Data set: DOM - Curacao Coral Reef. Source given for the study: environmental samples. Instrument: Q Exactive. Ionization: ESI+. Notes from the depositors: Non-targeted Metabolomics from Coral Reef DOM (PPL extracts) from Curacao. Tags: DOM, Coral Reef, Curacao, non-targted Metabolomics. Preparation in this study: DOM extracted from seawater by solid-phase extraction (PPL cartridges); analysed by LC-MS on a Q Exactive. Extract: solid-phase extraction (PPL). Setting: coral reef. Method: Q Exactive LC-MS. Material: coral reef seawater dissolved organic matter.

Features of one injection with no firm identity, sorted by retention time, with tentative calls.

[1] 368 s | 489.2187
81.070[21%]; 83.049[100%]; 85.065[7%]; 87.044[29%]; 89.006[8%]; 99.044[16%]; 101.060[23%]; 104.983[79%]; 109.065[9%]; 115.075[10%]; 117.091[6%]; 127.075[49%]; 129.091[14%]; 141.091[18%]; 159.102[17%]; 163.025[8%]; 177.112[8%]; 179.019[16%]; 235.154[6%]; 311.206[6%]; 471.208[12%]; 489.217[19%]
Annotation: Precursor loses H2O to 471.208. Low-mass fragments fit 127.075 C7H11O2+, 101.060 C5H9O2+, 87.044 C4H7O2+, 83.049 C5H7O+, 81.070 C6H9+. Candidate ion formulas, none certain: C20H41O9S2+ (score 0.82, explains 100%). Top candidate: [M+H]+ of C20H40O9S2. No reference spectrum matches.

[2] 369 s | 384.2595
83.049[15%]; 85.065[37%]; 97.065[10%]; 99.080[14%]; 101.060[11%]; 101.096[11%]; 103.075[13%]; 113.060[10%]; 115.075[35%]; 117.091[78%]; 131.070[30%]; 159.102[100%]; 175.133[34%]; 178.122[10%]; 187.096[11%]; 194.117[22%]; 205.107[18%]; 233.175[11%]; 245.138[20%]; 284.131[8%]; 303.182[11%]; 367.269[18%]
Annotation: Ion formula probably C17H38NO8+.

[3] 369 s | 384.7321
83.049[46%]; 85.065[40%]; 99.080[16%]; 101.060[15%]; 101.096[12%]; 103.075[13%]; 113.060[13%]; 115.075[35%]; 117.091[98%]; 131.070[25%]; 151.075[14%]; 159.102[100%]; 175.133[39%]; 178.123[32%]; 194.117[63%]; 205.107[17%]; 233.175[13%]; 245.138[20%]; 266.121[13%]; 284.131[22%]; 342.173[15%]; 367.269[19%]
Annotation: Low-mass fragments fit 159.102 C8H15O3+, 117.091 C6H13O2+, 115.075 C6H11O2+, 85.065 C5H9O+, 83.049 C5H7O+. No confident formula. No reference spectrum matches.

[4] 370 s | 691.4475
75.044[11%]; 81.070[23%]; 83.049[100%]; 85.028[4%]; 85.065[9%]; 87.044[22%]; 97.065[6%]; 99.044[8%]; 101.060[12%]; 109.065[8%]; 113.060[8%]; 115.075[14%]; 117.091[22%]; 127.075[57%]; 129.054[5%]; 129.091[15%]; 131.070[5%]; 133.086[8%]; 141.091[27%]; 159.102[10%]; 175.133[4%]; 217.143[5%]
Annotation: Ion formula probably C32H67O15+. Another ion of the same compound would help confirm this.

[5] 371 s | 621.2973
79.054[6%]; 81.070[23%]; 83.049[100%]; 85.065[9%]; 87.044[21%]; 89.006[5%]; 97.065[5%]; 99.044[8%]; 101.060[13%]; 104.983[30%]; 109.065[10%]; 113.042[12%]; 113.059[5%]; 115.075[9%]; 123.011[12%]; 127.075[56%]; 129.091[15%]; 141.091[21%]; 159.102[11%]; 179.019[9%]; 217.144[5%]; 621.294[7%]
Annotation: Low-mass fragments fit 141.091 C8H13O2+, 127.075 C7H11O2+, 87.044 C4H7O2+, 83.049 C5H7O+, 81.070 C6H9+. Candidate ion formulas, none certain: C26H53O12S2+ (score 0.08, explains 100%). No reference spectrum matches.

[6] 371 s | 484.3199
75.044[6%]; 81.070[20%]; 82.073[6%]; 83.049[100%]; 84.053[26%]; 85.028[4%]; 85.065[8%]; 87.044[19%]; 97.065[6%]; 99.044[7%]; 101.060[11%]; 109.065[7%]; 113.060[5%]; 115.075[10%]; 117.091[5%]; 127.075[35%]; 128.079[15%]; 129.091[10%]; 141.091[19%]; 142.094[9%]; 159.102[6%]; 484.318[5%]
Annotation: Low-mass fragments fit 141.091 C8H13O2+, 127.075 C7H11O2+, 87.044 C4H7O2+, 83.049 C5H7O+, 81.070 C6H9+. Candidate ion formulas, none certain: C33H42NO2+ (score 0.10, explains 77%). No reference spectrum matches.

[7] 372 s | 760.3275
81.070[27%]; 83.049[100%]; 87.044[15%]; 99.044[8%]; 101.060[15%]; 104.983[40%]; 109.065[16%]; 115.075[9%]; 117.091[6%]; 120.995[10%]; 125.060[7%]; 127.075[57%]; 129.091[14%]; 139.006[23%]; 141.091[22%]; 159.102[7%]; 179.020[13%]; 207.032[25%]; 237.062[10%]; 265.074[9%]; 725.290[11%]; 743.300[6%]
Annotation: Precursor loses H2O + NH3 to 725.290. Low-mass fragments fit 141.091 C8H13O2+, 127.075 C7H11O2+, 109.065 C7H9O+, 83.049 C5H7O+, 81.070 C6H9+. No confident formula. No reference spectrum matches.

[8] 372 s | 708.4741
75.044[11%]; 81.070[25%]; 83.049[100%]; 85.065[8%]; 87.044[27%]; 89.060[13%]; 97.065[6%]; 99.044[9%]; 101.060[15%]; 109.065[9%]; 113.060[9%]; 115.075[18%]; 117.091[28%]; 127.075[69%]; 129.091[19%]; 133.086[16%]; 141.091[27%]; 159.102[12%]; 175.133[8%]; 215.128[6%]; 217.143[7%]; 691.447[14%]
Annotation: Precursor loses NH3 to 691.447. Ion C32H70NO15+, likely [M+NH4]+ of C32H66O15; structure open. Class: Organooxygen compounds. This scan alone may not settle the call.

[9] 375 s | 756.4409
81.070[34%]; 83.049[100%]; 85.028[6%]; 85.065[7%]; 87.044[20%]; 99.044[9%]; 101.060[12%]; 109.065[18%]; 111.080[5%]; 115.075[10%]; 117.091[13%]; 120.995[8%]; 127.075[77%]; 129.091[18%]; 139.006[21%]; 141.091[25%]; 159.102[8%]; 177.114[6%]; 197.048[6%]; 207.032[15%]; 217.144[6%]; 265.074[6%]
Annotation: Low-mass fragments fit 141.091 C8H13O2+, 127.075 C7H11O2+, 87.044 C4H7O2+, 83.049 C5H7O+, 81.070 C6H9+. No confident formula. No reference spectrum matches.

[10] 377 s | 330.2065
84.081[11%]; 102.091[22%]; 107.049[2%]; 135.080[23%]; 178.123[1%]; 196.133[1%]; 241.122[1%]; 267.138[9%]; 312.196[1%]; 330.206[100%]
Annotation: Fragment formulas: 267.138 C18H19O2+, 178.123 C11H16NO+, 135.080 C9H11O+, 107.049 C7H7O+, 102.091 C5H12NO+, 84.081 C5H10N+. [M+H]+ of C20H27NO3; a weak lead is CN(C)CC(O)COc1ccc(C(C)(C)c2ccc(O)cc2)cc1 or something close to it. Class: Benzene and substituted derivatives.
Ranked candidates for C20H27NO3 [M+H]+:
- CN(C)CC(O)COc1ccc(C(C)(C)c2ccc(O)cc2)cc1 (0.34)
- CCNCC(O)COc1ccc(C(C)(C)c2ccc(O)cc2)cc1 (in silico) (0.07)
- other (0.59)

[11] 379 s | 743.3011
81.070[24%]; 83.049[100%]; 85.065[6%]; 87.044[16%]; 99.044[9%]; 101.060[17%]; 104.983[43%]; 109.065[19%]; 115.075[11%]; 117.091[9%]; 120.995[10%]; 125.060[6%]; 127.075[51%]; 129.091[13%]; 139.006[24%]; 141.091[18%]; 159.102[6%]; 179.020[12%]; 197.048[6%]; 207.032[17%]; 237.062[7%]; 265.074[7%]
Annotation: Low-mass fragments fit 141.091 C8H13O2+, 127.075 C7H11O2+, 109.065 C7H9O+, 83.049 C5H7O+, 81.070 C6H9+. No confident formula. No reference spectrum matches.

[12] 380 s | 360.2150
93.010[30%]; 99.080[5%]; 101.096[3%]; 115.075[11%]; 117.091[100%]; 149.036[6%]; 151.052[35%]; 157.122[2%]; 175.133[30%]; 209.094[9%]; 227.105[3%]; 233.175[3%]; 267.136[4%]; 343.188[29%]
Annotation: Precursor loses NH3 to 343.188. Ion formula probably C15H35ClNO6+.
Ranked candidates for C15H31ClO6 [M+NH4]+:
- CC(CO)OCC(C)OCC(C)OCC(C)OCC(O)CCl (in silico) (0.10)
- CC(O)COC(C)COC(C)COC(C)COCC(O)CCl (in silico) (0.05)
- other (0.85)

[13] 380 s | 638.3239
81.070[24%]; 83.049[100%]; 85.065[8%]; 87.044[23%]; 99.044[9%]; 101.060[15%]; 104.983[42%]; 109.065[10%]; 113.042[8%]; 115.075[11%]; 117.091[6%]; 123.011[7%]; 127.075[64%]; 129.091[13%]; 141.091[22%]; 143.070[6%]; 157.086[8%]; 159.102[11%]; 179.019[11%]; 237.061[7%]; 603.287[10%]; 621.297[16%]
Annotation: Precursor loses NH3 to 621.297. Low-mass fragments fit 141.091 C8H13O2+, 127.075 C7H11O2+, 87.044 C4H7O2+, 83.049 C5H7O+, 81.070 C6H9+. No confident formula. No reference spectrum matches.

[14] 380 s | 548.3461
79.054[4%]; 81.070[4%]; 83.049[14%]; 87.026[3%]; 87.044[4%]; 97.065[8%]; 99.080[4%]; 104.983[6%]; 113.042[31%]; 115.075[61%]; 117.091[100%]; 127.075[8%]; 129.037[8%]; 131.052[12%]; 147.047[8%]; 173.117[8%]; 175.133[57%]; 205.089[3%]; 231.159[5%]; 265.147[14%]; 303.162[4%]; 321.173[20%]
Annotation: Low-mass fragments fit 173.117 C9H17O3+, 117.091 C6H13O2+, 115.075 C6H11O2+, 97.065 C6H9O+, 83.049 C5H7O+. No confident formula. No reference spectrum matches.

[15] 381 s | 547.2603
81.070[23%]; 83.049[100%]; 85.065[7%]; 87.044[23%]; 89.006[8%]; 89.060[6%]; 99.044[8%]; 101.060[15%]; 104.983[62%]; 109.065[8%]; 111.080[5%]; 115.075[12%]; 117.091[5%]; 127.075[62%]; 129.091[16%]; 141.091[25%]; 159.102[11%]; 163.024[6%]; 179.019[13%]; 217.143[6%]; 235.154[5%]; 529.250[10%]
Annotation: Precursor loses H2O to 529.250. Ion formula probably C35H35N2O4+. This spectrum alone may not be enough to confirm it.
Ranked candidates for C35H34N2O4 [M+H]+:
- O=C(NCCCCCNC(=O)OCC1c2ccccc2-c2ccccc21)OCC1c2ccccc2-c2ccccc21 (in silico) (0.12)
- other (0.88)
